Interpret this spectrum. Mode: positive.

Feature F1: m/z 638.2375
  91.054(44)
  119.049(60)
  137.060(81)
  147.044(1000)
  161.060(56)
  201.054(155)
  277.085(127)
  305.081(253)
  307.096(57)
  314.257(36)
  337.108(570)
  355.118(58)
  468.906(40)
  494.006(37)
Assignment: Ranked ion formulas (unconfirmed): C37H36NO9+ (85% of fragment height). tR 4.5 min.

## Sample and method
Species: Zea mays
Mass spectrometer: Q-Exactive
Preparation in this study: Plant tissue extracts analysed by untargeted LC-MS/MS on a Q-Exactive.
Sample metadata: material: root; treatment: uninoculated control; time: time point T4
Data set: Corn Time Laps II
